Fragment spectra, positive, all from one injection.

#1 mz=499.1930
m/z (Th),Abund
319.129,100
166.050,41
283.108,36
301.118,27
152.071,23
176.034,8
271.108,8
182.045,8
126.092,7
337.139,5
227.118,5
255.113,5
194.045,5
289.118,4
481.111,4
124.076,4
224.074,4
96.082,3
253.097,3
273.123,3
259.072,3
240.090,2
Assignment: Likely formula C22H30N2O11 ([M+H]+, ion C22H31N2O11+). Collision energy 27.5.
Assigned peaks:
m/z 126.092 C7H12NO+
m/z 152.071 C8H10NO2+
m/z 166.050 C8H8NO3+
m/z 176.034 C9H6NO3+
m/z 182.045 C8H8NO4+
m/z 194.045 C9H8NO4+
m/z 227.118 C14H15N2O+
m/z 255.113 C15H15N2O2+
m/z 271.108 C15H15N2O3+
m/z 289.118 C15H17N2O4+
m/z 301.118 C16H17N2O4+ loss of C6H14O7
m/z 319.129 C16H19N2O5+ loss of C6H12O6
m/z 337.139 C16H21N2O6+ loss of C6H10O5

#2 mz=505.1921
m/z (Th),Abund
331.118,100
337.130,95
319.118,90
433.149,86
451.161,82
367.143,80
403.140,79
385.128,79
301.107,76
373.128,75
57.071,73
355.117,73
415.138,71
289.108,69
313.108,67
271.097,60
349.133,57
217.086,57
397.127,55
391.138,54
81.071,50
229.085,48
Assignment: Precursor loses 3 H2O to 451.161. Collision energy 27.5.

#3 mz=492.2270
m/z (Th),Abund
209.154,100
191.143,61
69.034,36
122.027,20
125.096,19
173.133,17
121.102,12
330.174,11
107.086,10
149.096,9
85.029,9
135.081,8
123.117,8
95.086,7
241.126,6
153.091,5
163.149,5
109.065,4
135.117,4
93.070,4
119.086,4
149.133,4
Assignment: Likely formula C22H37NO9S ([M+H]+, ion C22H38NO9S+). Collision energy 27.5.
Assigned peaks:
m/z 69.034 C4H5O+
m/z 85.029 C4H5O2+
m/z 95.086 C7H11+
m/z 107.086 C8H11+
m/z 109.065 C7H9O+
m/z 121.102 C9H13+
m/z 122.027 C3H8NO2S+
m/z 123.117 C9H15+
m/z 125.096 C8H13O+
m/z 135.081 C9H11O+
m/z 135.117 C10H15+
m/z 149.096 C10H13O+
m/z 153.091 C9H13O2+
m/z 163.149 C12H19+
m/z 173.133 C13H17+
m/z 191.143 C13H19O+
m/z 209.154 C13H21O2+
m/z 241.126 C13H21O2S+
m/z 330.174 C16H28NO4S+ loss of C6H10O5

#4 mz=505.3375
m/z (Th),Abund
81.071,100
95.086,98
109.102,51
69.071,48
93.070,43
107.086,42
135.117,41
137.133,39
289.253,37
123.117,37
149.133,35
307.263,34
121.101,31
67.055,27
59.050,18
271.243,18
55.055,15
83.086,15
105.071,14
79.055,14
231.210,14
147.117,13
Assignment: By mass alone: 149.133 C11H17+, 147.117 C11H15+, 137.133 C10H17+, 135.117 C10H15+, 123.117 C9H15+, 121.101 C9H13+, 109.102 C8H13+, 107.086 C8H11+, 105.071 C8H9+, 95.086 C7H11+, 93.070 C7H9+. Collision energy 27.5.

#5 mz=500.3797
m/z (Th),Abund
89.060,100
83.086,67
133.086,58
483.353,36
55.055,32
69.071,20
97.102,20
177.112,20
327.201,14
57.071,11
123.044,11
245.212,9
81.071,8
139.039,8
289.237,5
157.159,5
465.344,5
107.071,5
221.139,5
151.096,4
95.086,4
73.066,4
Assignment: Likely formula C24H50O9 ([M+NH4]+, ion C24H54NO9+). Collision energy 27.5.
Assigned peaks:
m/z 55.055 C4H7+
m/z 57.071 C4H9+
m/z 69.071 C5H9+
m/z 81.071 C6H9+
m/z 83.086 C6H11+
m/z 89.060 C4H9O2+
m/z 95.086 C7H11+
m/z 97.102 C7H13+
m/z 107.071 C4H11O3+
m/z 123.044 C7H7O2+
m/z 133.086 C6H13O3+
m/z 139.039 C7H7O3+
m/z 151.096 C6H15O4+
m/z 157.159 C10H21O+
m/z 177.112 C8H17O4+
m/z 221.139 C10H21O5+
m/z 245.212 C14H29O3+
m/z 327.201 C14H31O8+ loss of C10H23NO
m/z 465.344 C24H49O8+ loss of H2O + NH3
m/z 483.353 C24H51O9+ loss of NH3
Ranked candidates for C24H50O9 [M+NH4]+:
CCCCCCCCC(O)COCCOCCOCCOCCOCCOCCOCCO (0.23)
OCCCCCCCCCCOCCOCCOCCOCCOCCOCCOCCO (in silico) (0.06)
other (0.71)

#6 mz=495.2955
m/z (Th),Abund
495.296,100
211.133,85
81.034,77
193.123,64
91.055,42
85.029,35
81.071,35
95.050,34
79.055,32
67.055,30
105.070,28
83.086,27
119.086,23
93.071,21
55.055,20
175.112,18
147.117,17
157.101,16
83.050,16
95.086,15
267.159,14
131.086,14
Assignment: Ion formula probably C27H43O8+. Collision energy 27.5.
Assigned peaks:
m/z 55.055 C4H7+
m/z 67.055 C5H7+
m/z 79.055 C6H7+
m/z 81.034 C5H5O+
m/z 81.071 C6H9+
m/z 83.050 C5H7O+
m/z 83.086 C6H11+
m/z 85.029 C4H5O2+
m/z 91.055 C7H7+
m/z 93.071 C7H9+
m/z 95.050 C6H7O+
m/z 95.086 C7H11+
m/z 105.070 C8H9+
m/z 119.086 C9H11+
m/z 131.086 C10H11+
m/z 147.117 C11H15+
m/z 157.101 C12H13+
m/z 175.112 C12H15O+
m/z 193.123 C12H17O2+
m/z 211.133 C12H19O3+
m/z 267.159 C15H23O4+
m/z 495.296 precursor

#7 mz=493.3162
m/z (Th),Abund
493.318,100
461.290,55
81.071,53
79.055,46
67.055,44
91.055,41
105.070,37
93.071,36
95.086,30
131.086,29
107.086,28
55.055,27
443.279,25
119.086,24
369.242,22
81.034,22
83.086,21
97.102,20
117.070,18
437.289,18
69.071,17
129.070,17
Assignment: Ion formula probably C28H45O7+. Collision energy 27.5.
Assigned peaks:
m/z 55.055 C4H7+
m/z 67.055 C5H7+
m/z 69.071 C5H9+
m/z 79.055 C6H7+
m/z 81.034 C5H5O+
m/z 81.071 C6H9+
m/z 83.086 C6H11+
m/z 91.055 C7H7+
m/z 93.071 C7H9+
m/z 95.086 C7H11+
m/z 97.102 C7H13+
m/z 105.070 C8H9+
m/z 107.086 C8H11+
m/z 117.070 C9H9+
m/z 119.086 C9H11+
m/z 129.070 C10H9+
m/z 131.086 C10H11+
m/z 437.289 C25H41O6+ loss of C3H4O
m/z 443.279 C27H39O5+ loss of CH6O2
m/z 461.290 C27H41O6+ loss of CH4O
m/z 493.318 precursor

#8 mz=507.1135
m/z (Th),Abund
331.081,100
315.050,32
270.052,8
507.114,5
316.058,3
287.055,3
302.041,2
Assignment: Likely formula C23H22O13 ([M+H]+, ion C23H23O13+). Collision energy 27.5.
Assigned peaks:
m/z 315.050 C16H11O7+ loss of C7H12O6
m/z 331.081 C17H15O7+ loss of C6H8O6
m/z 507.114 precursor
Ranked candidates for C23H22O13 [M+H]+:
7-GlcA tricin, COc1cc(-c2cc(=O)c3c(O)cc(OC4OC(C(=O)O)C(O)C(O)C4O)cc3o2)cc(OC)c1O (0.13)
other (0.87)

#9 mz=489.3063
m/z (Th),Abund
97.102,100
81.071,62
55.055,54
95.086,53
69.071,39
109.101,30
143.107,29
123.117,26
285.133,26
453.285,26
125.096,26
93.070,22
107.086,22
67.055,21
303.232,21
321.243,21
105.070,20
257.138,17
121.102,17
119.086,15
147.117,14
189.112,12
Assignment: Ion formula probably C25H45O9+. Collision energy 27.5.
Assigned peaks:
m/z 55.055 C4H7+
m/z 67.055 C5H7+
m/z 69.071 C5H9+
m/z 81.071 C6H9+
m/z 93.070 C7H9+
m/z 95.086 C7H11+
m/z 97.102 C7H13+
m/z 105.070 C8H9+
m/z 107.086 C8H11+
m/z 109.101 C8H13+
m/z 119.086 C9H11+
m/z 121.102 C9H13+
m/z 123.117 C9H15+
m/z 125.096 C8H13O+
m/z 143.107 C8H15O2+
m/z 147.117 C11H15+
m/z 189.112 C9H17O4+
m/z 257.138 C13H21O5+
m/z 285.133 C14H21O6+
m/z 321.243 C20H33O3+ loss of C5H12O6
m/z 453.285 C25H41O7+ loss of 2 H2O

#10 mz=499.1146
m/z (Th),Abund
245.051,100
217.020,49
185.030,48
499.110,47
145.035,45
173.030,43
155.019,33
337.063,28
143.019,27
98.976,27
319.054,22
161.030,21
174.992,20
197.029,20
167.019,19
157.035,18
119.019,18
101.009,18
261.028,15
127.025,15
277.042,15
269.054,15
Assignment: Precursor loses C6H10O5 to 337.063. Formula candidates: C22H24N2NaO8S+ 0.31. Collision energy 27.5.

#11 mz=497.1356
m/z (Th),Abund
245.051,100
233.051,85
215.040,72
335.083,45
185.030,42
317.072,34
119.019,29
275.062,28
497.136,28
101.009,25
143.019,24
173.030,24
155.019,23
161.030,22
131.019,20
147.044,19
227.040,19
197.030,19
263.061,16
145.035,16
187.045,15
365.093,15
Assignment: Precursor loses C5H8O4 to 365.093, C6H10O5 to 335.083, C6H12O6 to 317.072, C12H20O10 to 173.030. Formula candidates: C23H26N2NaO7S+ 0.11. Collision energy 27.5.

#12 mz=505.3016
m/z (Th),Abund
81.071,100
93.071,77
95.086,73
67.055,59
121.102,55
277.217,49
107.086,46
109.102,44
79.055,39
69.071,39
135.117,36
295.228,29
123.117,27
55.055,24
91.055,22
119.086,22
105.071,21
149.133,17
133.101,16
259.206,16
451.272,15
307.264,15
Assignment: Precursor loses 3 H2O to 451.272. By mass alone: 149.133 C11H17+, 135.117 C10H15+, 133.101 C10H13+, 123.117 C9H15+, 121.102 C9H13+, 119.086 C9H11+, 109.102 C8H13+, 107.086 C8H11+, 105.071 C8H9+, 95.086 C7H11+, 91.055 C7H7+. Often a marker: 91.055 (benzyl or tropylium); isomers are possible. Collision energy 27.5.

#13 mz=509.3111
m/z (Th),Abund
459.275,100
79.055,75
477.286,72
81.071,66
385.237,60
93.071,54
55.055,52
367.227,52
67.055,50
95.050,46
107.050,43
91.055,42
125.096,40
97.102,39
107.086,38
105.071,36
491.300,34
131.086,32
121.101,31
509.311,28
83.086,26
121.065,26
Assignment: Ion formula probably C28H45O8+. Collision energy 27.5.
Assigned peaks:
m/z 55.055 C4H7+
m/z 67.055 C5H7+
m/z 79.055 C6H7+
m/z 81.071 C6H9+
m/z 83.086 C6H11+
m/z 91.055 C7H7+
m/z 93.071 C7H9+
m/z 95.050 C6H7O+
m/z 97.102 C7H13+
m/z 105.071 C8H9+
m/z 107.050 C7H7O+
m/z 107.086 C8H11+
m/z 121.065 C8H9O+
m/z 121.101 C9H13+
m/z 125.096 C8H13O+
m/z 131.086 C10H11+
m/z 459.275 C27H39O6+ loss of CH6O2
m/z 477.286 C27H41O7+ loss of CH4O
m/z 491.300 C28H43O7+ loss of H2O
m/z 509.311 precursor

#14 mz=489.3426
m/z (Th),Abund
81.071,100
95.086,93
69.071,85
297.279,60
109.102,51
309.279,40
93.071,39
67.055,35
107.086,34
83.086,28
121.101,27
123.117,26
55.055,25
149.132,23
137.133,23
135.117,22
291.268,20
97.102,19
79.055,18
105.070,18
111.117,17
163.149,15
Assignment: Likely formula C26H48O8 ([M+H]+, ion C26H49O8+). Collision energy 27.5.
Assigned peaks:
m/z 55.055 C4H7+
m/z 67.055 C5H7+
m/z 69.071 C5H9+
m/z 79.055 C6H7+
m/z 81.071 C6H9+
m/z 83.086 C6H11+
m/z 93.071 C7H9+
m/z 95.086 C7H11+
m/z 97.102 C7H13+
m/z 105.070 C8H9+
m/z 107.086 C8H11+
m/z 109.102 C8H13+
m/z 111.117 C8H15+
m/z 121.101 C9H13+
m/z 123.117 C9H15+
m/z 135.117 C10H15+
m/z 137.133 C10H17+
m/z 149.132 C11H17+
m/z 163.149 C12H19+
m/z 291.268 C20H35O+ loss of C6H14O7
m/z 297.279 C19H37O2+ loss of C7H12O6
m/z 309.279 C20H37O2+ loss of C6H12O6

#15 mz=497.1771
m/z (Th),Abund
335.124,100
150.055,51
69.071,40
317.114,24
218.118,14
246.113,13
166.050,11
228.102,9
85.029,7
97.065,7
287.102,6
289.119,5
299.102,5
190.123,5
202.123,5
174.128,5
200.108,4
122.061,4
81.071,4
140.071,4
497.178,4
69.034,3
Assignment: Likely formula C22H28N2O11 ([M+H]+, ion C22H29N2O11+). Collision energy 27.5.
Assigned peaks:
m/z 69.071 C5H9+
m/z 85.029 C4H5O2+
m/z 97.065 C6H9O+
m/z 150.055 C8H8NO2+
m/z 166.050 C8H8NO3+
m/z 174.128 C12H16N+
m/z 190.123 C12H16NO+
m/z 200.108 C13H14NO+
m/z 202.123 C13H16NO+
m/z 218.118 C13H16NO2+
m/z 228.102 C14H14NO2+
m/z 246.113 C14H16NO3+
m/z 287.102 C15H15N2O4+
m/z 289.119 C15H17N2O4+
m/z 299.102 C16H15N2O4+ loss of C6H14O7
m/z 317.114 C16H17N2O5+ loss of C6H12O6
m/z 335.124 C16H19N2O6+ loss of C6H10O5
m/z 497.178 precursor

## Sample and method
Organism listed for the study: Biancaea decapetala
Instrument: Q Exactive
Dataset: Reference metabolome of Biancaea decapetala, several tissues, redundant spectra removed
